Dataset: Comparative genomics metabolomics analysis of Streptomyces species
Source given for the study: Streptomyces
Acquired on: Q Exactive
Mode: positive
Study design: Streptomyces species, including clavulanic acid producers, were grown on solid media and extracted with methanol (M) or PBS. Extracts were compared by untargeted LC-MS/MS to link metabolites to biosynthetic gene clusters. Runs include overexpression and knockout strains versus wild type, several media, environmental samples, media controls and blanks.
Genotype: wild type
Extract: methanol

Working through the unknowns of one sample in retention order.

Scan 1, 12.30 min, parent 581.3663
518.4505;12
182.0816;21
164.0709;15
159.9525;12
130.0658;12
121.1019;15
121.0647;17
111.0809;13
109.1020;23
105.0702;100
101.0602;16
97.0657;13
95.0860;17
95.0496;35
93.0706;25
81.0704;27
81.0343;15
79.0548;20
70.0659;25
Small ions: 130.0658 C9H8N+, 121.1019 C9H13+, 121.0647 C8H9O+, 111.0809 C7H11O+, 105.0702 C8H9+, 101.0602 C5H9O2+, 95.0860 C7H11+, 95.0496 C6H7O+, 81.0704 C6H9+, 79.0548 C6H7+.

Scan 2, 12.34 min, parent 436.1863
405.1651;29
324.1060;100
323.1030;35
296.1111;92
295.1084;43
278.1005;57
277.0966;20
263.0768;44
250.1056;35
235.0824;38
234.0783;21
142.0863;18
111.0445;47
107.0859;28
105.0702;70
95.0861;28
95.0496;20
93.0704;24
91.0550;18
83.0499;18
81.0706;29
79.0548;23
Small ions: 142.0863 C7H12NO2+, 111.0445 C6H7O2+, 107.0859 C8H11+, 105.0702 C8H9+, 95.0861 C7H11+, 95.0496 C6H7O+, 93.0704 C7H9+, 81.0706 C6H9+, 79.0548 C6H7+.

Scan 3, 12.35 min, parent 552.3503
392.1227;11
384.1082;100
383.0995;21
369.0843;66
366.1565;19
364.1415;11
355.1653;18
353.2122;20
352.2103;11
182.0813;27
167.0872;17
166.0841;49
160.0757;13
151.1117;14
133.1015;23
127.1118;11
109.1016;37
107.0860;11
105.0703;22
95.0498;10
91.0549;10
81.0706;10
Small ions: 160.0757 C10H10NO+, 151.1117 C10H15O+, 133.1015 C10H13+, 127.1118 C8H15O+, 109.1016 C8H13+, 107.0860 C8H11+, 105.0703 C8H9+, 95.0498 C6H7O+, 91.0549 C7H7+.

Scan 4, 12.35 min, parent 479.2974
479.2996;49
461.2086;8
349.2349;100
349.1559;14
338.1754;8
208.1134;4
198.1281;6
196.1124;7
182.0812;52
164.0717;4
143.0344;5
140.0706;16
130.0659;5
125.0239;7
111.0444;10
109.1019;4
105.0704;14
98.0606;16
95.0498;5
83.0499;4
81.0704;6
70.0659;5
Small ions: 140.0706 C7H10NO2+, 125.0239 C6H5O3+, 111.0444 C6H7O2+, 105.0704 C8H9+, 98.0606 C5H8NO+, 81.0704 C6H9+.

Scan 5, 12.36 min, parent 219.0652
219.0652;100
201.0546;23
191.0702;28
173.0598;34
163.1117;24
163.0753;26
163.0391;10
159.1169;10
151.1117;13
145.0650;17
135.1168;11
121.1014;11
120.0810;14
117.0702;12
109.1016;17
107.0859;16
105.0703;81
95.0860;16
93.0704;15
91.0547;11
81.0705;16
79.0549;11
Mass differences fit H2O to 201.0546, CO to 191.0702, CH2O2 to 173.0598, C2H2O3 to 145.0650. Small ions: 117.0702 C9H9+, 105.0703 C8H9+, 95.0860 C7H11+, 93.0704 C7H9+, 91.0547 C7H7+, 81.0705 C6H9+, 79.0549 C6H7+.

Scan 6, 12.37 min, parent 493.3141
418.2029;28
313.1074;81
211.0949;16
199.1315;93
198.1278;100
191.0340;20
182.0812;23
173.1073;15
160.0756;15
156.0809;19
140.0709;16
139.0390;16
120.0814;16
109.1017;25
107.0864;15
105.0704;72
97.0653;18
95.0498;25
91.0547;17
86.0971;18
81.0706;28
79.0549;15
Small ions: 173.1073 C11H13N2+, 156.0809 C11H10N+, 140.0709 C7H10NO2+, 139.0390 C7H7O3+, 120.0814 C8H10N+, 109.1017 C8H13+, 105.0704 C8H9+, 97.0653 C6H9O+, 95.0498 C6H7O+, 91.0547 C7H7+, 86.0971 C5H12N+.

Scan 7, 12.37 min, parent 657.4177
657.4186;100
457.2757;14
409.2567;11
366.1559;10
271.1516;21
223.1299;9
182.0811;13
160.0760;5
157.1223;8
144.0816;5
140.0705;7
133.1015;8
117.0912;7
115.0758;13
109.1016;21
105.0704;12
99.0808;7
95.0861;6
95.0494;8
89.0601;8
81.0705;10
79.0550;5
Small ions: 157.1223 C9H17O2+, 140.0705 C7H10NO2+, 133.1015 C10H13+, 117.0912 C6H13O2+, 115.0758 C6H11O2+, 109.1016 C8H13+, 105.0704 C8H9+, 99.0808 C6H11O+, 95.0861 C7H11+, 95.0494 C6H7O+, 89.0601 C4H9O2+, 81.0705 C6H9+.

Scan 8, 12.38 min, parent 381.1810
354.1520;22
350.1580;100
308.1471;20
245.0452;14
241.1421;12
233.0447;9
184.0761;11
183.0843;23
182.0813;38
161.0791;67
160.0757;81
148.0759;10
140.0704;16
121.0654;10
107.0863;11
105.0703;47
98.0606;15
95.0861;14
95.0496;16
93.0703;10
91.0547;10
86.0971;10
Tentative composition C22H25N2O4+. Confidence 0.63.
Assigned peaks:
- 86.0971 C5H12N+
- 91.0547 C7H7+
- 93.0703 C7H9+
- 95.0496 C6H7O+
- 95.0861 C7H11+
- 98.0606 C5H8NO+
- 105.0703 C8H9+
- 107.0863 C8H11+
- 121.0654 C8H9O+
- 140.0704 C7H10NO2+
- 148.0759 C9H10NO+
- 160.0757 C10H10NO+
- 182.0813 C9H12NO3+ loss of C13H13NO
- 184.0761 C12H10NO+ loss of C10H15NO3

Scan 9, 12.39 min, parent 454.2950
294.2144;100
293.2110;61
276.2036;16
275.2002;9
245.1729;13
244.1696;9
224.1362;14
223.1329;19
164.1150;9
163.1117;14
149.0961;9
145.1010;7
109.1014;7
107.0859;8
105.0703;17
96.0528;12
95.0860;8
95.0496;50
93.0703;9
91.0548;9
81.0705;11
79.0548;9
Small ions: 149.0961 C10H13O+, 109.1014 C8H13+, 107.0859 C8H11+, 105.0703 C8H9+, 95.0860 C7H11+, 95.0496 C6H7O+, 93.0703 C7H9+, 91.0548 C7H7+, 81.0705 C6H9+, 79.0548 C6H7+.

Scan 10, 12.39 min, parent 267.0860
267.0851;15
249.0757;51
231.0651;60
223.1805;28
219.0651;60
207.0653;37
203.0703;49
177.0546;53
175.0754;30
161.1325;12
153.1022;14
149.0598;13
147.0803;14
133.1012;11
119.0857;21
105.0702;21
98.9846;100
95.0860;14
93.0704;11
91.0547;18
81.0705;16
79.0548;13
Ion C13H15O6+, likely [M+H]+ of C13H14O6; structure open. Confidence 0.83.
Assigned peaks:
- 79.0548 C6H7+ loss of C7H8O6
- 81.0705 C6H9+ loss of C7H6O6
- 91.0547 C7H7+ loss of C6H8O6
- 93.0704 C7H9+ loss of C6H6O6
- 95.0860 C7H11+ loss of C6H4O6
- 105.0702 C8H9+ loss of C5H6O6
- 119.0857 C9H11+ loss of C4H4O6
- 133.1012 C10H13+ loss of C3H2O6
- 147.0803 C10H11O+ loss of C3H4O5
- 149.0598 C9H9O2+ loss of C4H6O4
- 175.0754 C11H11O2+ loss of C2H4O4
- 177.0546 C10H9O3+ loss of C3H6O3
- 203.0703 C12H11O3+ loss of CH2O2 + H2O
- 207.0653 C11H11O4+ loss of C2H4O2
- 219.0651 C12H11O4+ loss of CH4O2
- 231.0651 C13H11O4+ loss of 2 H2O
- 249.0757 C13H13O5+ loss of H2O
- 267.0851 C13H15O6+ precursor

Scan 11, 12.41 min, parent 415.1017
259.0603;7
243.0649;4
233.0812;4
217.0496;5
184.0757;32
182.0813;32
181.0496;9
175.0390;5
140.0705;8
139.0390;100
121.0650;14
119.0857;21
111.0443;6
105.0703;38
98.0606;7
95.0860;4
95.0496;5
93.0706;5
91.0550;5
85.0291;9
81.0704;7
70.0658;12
Small ions: 139.0390 C7H7O3+, 121.0650 C8H9O+, 119.0857 C9H11+, 111.0443 C6H7O2+, 105.0703 C8H9+, 98.0606 C5H8NO+, 81.0704 C6H9+. Formula candidates: C13H23N2O11S+ (score 0.12, explains 84%).

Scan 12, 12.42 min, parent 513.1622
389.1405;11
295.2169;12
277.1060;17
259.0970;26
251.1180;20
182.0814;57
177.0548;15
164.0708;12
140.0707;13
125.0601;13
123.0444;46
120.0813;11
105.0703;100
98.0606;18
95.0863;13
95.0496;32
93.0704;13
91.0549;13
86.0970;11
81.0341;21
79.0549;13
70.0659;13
Small ions: 140.0707 C7H10NO2+, 125.0601 C7H9O2+, 123.0444 C7H7O2+, 120.0813 C8H10N+, 105.0703 C8H9+, 98.0606 C5H8NO+, 95.0496 C6H7O+, 93.0704 C7H9+, 91.0549 C7H7+, 86.0970 C5H12N+, 81.0341 C5H5O+.

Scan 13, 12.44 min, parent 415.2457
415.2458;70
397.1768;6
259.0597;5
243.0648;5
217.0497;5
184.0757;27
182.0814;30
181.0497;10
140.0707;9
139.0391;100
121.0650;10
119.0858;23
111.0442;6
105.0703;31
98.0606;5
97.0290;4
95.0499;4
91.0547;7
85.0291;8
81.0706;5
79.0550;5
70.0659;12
Small ions: 140.0707 C7H10NO2+, 139.0391 C7H7O3+, 121.0650 C8H9O+, 119.0858 C9H11+, 111.0442 C6H7O2+, 105.0703 C8H9+, 98.0606 C5H8NO+, 91.0547 C7H7+.

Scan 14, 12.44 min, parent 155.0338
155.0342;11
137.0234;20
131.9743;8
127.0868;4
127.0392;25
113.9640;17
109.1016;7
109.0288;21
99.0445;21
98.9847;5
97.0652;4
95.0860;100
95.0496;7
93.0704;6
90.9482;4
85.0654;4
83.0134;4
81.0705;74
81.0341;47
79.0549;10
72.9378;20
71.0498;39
Ion C7H7O4+, likely [M+H]+ of C7H6O4; structure open. Some main peaks are unassigned, so the spectrum may be mixed.

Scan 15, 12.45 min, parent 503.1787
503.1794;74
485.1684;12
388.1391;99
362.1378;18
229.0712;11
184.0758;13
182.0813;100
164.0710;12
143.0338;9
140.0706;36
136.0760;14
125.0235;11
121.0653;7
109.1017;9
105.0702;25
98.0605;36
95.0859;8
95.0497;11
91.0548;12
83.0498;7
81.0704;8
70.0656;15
Tentative composition C26H28N2NaO7+. Another ion of the same compound would help confirm this. Confidence 0.65.
Assigned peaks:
- 70.0656 C4H8N+
- 81.0704 C6H9+
- 83.0498 C5H7O+
- 91.0548 C7H7+
- 95.0497 C6H7O+
- 95.0859 C7H11+
- 98.0605 C5H8NO+
- 105.0702 C8H9+
- 109.1017 C8H13+
- 121.0653 C8H9O+
- 125.0235 C6H5O3+
- 136.0760 C8H10NO+
- 140.0706 C7H10NO2+
- 143.0338 C6H7O4+
- 164.0710 C9H10NO2+
- 182.0813 C9H12NO3+
- 184.0758 C12H10NO+
- 229.0712 C10H13O6+
- 362.1378 C20H21NNaO4+ loss of C6H7NO3
- 388.1391 C20H22NO7+ loss of C6H6NNa
- 485.1684 C26H26N2NaO6+ loss of H2O
- 503.1794 C26H28N2NaO7+ precursor

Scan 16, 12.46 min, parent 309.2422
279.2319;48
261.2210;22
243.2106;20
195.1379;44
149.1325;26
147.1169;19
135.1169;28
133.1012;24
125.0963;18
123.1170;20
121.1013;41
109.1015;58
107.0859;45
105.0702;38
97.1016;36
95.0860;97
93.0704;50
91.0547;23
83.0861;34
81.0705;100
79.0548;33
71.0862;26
A weak lead: MG 16:2, C19H34O4, [M+H-H2O]+. Confidence 0.55.
Assigned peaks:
- 71.0862 C5H11+
- 79.0548 C6H7+
- 81.0705 C6H9+
- 83.0861 C6H11+
- 91.0547 C7H7+
- 93.0704 C7H9+
- 95.0860 C7H11+
- 97.1016 C7H13+
- 105.0702 C8H9+
- 107.0859 C8H11+
- 109.1015 C8H13+
- 121.1013 C9H13+ loss of C10H20O3
- 123.1170 C9H15+ loss of C10H18O3
- 125.0963 C8H13O+ loss of C11H20O2
- 133.1012 C10H13+ loss of C9H20O3
- 135.1169 C10H15+ loss of C9H18O3
- 147.1169 C11H15+ loss of C8H18O3
- 149.1325 C11H17+ loss of C8H16O3
- 195.1379 C12H19O2+ loss of C7H14O
- 243.2106 C18H27+ loss of CH6O3
- 279.2319 C18H31O2+ loss of CH2O

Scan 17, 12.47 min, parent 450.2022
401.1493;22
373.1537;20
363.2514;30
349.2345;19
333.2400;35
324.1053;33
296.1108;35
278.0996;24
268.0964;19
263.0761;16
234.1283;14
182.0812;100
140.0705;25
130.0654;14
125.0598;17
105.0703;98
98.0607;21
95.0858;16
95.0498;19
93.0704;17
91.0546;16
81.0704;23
Small ions: 130.0654 C9H8N+, 125.0598 C7H9O2+, 105.0703 C8H9+, 98.0607 C5H8NO+, 95.0858 C7H11+, 95.0498 C6H7O+, 93.0704 C7H9+, 91.0546 C7H7+, 81.0704 C6H9+.

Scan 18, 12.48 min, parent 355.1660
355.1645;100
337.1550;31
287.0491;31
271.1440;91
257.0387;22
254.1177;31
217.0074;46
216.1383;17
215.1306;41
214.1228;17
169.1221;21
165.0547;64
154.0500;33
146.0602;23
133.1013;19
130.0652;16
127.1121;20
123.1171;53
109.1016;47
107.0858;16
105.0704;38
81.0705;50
Likely calcium adduct ion: CaC14H27N4O4+. Confidence 0.52.

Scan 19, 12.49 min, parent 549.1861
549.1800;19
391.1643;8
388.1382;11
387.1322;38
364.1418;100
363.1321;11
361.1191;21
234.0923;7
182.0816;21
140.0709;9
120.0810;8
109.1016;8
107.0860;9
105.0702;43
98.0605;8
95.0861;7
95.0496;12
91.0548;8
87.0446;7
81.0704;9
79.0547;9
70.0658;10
Small ions: 140.0709 C7H10NO2+, 120.0810 C8H10N+, 109.1016 C8H13+, 107.0860 C8H11+, 105.0702 C8H9+, 98.0605 C5H8NO+, 95.0861 C7H11+, 95.0496 C6H7O+, 91.0548 C7H7+, 87.0446 C4H7O2+, 81.0704 C6H9+, 79.0547 C6H7+. Formula candidates: C29H29N2O9+ (score 0.09, explains 92%).

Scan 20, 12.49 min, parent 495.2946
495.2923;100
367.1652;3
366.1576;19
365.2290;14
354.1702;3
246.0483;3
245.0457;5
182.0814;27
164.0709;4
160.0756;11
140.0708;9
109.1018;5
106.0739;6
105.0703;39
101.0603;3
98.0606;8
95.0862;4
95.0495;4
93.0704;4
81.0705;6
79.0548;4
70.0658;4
Small ions: 140.0708 C7H10NO2+, 109.1018 C8H13+, 105.0703 C8H9+, 101.0603 C5H9O2+, 98.0606 C5H8NO+, 95.0862 C7H11+, 95.0495 C6H7O+, 93.0704 C7H9+, 81.0705 C6H9+, 79.0548 C6H7+, 70.0658 C4H8N+.

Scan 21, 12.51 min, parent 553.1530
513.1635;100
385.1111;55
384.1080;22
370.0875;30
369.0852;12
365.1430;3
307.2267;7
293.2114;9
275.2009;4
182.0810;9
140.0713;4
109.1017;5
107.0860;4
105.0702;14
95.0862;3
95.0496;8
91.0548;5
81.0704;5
Small ions: 109.1017 C8H13+, 105.0702 C8H9+, 95.0496 C6H7O+, 91.0548 C7H7+.

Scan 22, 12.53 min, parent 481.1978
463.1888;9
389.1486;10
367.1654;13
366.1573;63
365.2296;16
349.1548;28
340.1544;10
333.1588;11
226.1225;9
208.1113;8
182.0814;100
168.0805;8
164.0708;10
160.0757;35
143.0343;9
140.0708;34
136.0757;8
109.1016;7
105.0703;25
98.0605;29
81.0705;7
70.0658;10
Tentative composition C26H29N2O7+. A better scan would help confirm this. Confidence 0.66.
Assigned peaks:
- 70.0658 C4H8N+
- 81.0705 C6H9+
- 98.0605 C5H8NO+
- 105.0703 C8H9+
- 109.1016 C8H13+
- 136.0757 C8H10NO+
- 140.0708 C7H10NO2+
- 143.0343 C6H7O4+
- 160.0757 C10H10NO+
- 164.0708 C9H10NO2+
- 168.0805 C12H10N+
- 182.0814 C9H12NO3+
- 226.1225 C15H16NO+
- 333.1588 C18H23NO5+•
- 340.1544 C20H22NO4+ loss of C6H7NO3
- 349.1548 C21H21N2O3+ loss of C5H8O4
- 366.1573 C21H22N2O4+•
- 367.1654 C21H23N2O4+ loss of C5H6O3
- 463.1888 C26H27N2O6+ loss of H2O
